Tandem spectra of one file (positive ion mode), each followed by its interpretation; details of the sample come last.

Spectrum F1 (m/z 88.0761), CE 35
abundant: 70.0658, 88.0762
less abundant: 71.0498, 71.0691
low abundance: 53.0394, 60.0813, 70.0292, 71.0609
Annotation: Neutral losses: H2O to 70.0658. By mass alone: 71.0498 C4H7O+, 70.0658 C4H8N+. No formula scored well. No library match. RT 12.4 min.

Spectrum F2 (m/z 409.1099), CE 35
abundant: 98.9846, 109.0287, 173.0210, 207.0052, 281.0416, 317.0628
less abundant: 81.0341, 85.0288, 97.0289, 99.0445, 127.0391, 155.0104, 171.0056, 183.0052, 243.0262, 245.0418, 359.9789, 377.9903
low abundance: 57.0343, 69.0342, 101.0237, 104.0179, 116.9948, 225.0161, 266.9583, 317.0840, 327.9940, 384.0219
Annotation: By mass alone: 127.0391 C6H7O3+, 109.0287 C6H5O2+, 99.0445 C5H7O2+, 97.0289 C5H5O2+, 85.0288 C4H5O2+, 81.0341 C5H5O+. No formula scored well. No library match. RT 12.2 min.

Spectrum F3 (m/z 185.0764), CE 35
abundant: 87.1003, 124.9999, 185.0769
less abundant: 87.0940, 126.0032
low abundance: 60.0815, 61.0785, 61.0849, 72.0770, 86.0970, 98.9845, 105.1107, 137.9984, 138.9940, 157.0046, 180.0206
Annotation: Ion formula C5H15NO4P+; adduct and structure open. What was isolated is the M+1 isotope of that ion. RT 12.6 min.

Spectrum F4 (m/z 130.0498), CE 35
abundant: 84.0449 [C4H6NO+ loss of CH2O2]
less abundant: 130.0499 [precursor]
Annotation: Likely glutamic acid, NC(CCC(=O)O)C(=O)O (C5H9NO4, [M+H-H2O]+). Likely class: Carboxylic acids and derivatives. This ion alone may not settle the call. (p = 0.83). RT 12.2 min.

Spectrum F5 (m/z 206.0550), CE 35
abundant: 86.0970 [C5H12N+], 146.9818 [C2H5NaO4P+ loss of C3H9N], 183.0617, 206.0555 [precursor]
less abundant: 60.0452 [C2H6NO+], 60.0816 [C3H10N+], 73.0290, 99.8612, 101.0240, 130.9887, 134.0663, 139.0717, 142.0345, 158.8933, 160.0455, 165.0509, 188.0084, 188.0922, 191.1434
Annotation: Tentatively Phosphocholine, C[N+](C)(C)CCOP(=O)([O-])O or a related isomer (C5H14NO4P, [M+Na]+). (p = 0.55). RT 12.5 min.
Structure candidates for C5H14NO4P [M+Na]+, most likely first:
  48% Phosphocholine, C[N+](C)(C)CCOP(=O)([O-])O
  52% not listed

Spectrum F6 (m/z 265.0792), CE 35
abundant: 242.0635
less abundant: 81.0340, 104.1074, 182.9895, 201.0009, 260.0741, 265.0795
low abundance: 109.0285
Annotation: By mass alone: 81.0340 C5H5O+. No formula scored well. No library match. RT 12.5 min.

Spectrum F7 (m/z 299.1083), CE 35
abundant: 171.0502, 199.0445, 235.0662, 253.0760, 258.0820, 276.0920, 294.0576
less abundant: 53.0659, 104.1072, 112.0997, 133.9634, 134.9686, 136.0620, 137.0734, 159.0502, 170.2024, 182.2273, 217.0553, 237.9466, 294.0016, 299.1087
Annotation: By mass alone: 136.0620 C5H6N5+. No formula scored well. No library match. RT 12.7 min.

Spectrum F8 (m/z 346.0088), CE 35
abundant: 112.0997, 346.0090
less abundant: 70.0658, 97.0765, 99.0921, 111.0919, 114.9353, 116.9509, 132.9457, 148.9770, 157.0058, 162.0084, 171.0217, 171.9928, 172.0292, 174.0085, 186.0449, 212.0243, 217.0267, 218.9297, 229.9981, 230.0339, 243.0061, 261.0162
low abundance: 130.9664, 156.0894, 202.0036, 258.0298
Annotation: By mass alone: 111.0919 C6H11N2+, 99.0921 C5H11N2+, 97.0765 C5H9N2+, 70.0658 C4H8N+. No formula scored well. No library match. RT 12.4 min.

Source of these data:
Instrument: Q Exactive
Preparation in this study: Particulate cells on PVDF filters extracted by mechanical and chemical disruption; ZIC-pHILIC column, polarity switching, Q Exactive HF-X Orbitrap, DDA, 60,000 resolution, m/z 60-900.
Setting: Puget Sound seawater, 8 m depth, summer
Method: HILIC positive mode DDA
Treatment: 13C7,15N-labelled homarine
Latitude and longitude as deposited: 48.15 N, 123.01 W
Time: 96 hours
Material: marine particulate matter on filter
Dose: 90 nM
Dataset: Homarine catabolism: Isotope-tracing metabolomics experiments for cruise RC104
